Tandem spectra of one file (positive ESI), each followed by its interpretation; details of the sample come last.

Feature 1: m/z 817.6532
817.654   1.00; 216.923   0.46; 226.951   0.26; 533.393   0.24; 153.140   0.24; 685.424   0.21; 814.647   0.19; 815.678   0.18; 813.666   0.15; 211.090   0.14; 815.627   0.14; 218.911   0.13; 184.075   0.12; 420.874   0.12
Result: Ion formula probably C47H91N2NaO5P+. Another ion of the same compound would help confirm this. Observed at 9.9 min.

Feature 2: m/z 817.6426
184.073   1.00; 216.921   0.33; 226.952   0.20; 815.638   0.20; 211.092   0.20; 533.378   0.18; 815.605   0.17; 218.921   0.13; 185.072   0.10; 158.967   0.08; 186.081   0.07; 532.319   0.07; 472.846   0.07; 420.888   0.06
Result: Ion formula probably C45H90N2O8P+. Observed at 9.1 min.

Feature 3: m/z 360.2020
139.074   1.00 <C8H11O2+>; 239.093   0.42; 265.112   0.33; 360.199   0.32 <C17H30NO7+ precursor>; 157.086   0.20 <C8H13O3+>; 111.081   0.20 <C7H11O+>; 283.119   0.19 <C14H19O6+ (loss of C3H11NO)>; 144.105   0.15; 97.060   0.13; 121.062   0.12; 135.081   0.11 <C9H11O+>; 228.129   0.09; 139.040   0.09 <C7H7O3+>; 229.120   0.08 <C15H17O2+>
Result: Likely formula C17H29NO7 ([M+H]+, ion C17H30NO7+). Class: Fatty Acyls. Observed at 2.6 min.

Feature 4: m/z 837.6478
184.073   1.00 <C5H15NO4P+>; 146.981   0.17; 654.614   0.13; 652.597   0.13; 185.077   0.12; 776.589   0.10 <C46H83NO6P+ (loss of C2H7NO)>; 650.518   0.08; 778.607   0.08 <C46H85NO6P+ (loss of C2H5NO)>; 226.957   0.06; 653.600   0.05; 835.691   0.04; 779.620   0.04; 146.946   0.04; 834.571   0.04
Result: Tentatively the lipid PC O-40:6 (C48H86NO7P, [M+NH4]+). Observed at 8.2 min.

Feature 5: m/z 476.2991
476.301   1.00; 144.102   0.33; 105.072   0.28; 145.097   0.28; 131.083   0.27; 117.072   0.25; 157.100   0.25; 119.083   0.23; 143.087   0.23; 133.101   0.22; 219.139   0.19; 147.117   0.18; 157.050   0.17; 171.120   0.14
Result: No confident match or formula. Observed at 4.8 min.

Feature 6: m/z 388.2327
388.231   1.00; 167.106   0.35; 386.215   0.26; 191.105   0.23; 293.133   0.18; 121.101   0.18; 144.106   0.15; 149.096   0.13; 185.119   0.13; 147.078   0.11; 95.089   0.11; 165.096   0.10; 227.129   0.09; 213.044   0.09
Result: Unknown. Observed at 3.2 min.

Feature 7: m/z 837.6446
184.074   1.00; 226.952   0.28; 650.519   0.16; 185.078   0.14; 651.538   0.12; 778.611   0.10 <C46H85NO6P+ (loss of C2H5NO)>; 652.589   0.10; 653.588   0.09; 654.586   0.08; 777.602   0.08; 652.537   0.07 <C39H75NO4P+>; 146.983   0.07 <C4H4O4P+>; 833.567   0.06; 776.615   0.06
Result: Tentatively the lipid PC O-40:6 (C48H86NO7P, [M+NH4]+). Observed at 8.7 min.

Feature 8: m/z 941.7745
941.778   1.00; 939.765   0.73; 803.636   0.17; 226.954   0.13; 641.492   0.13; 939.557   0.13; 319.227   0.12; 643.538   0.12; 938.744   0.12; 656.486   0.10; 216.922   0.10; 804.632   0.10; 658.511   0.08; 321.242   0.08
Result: Ion formula probably C57H106NaO8+. This spectrum alone may not be enough to confirm it. Observed at 10.0 min.

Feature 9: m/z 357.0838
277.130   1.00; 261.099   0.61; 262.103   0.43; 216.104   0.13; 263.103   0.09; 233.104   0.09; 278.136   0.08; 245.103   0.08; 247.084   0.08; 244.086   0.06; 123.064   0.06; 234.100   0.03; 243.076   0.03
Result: Likely formula C13H16N4O6S ([M+H]+, ion C13H17N4O6S+). Observed at 1.4 min.

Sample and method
Source given for the study: animalia
Mass spectrometer: maXis
Preparation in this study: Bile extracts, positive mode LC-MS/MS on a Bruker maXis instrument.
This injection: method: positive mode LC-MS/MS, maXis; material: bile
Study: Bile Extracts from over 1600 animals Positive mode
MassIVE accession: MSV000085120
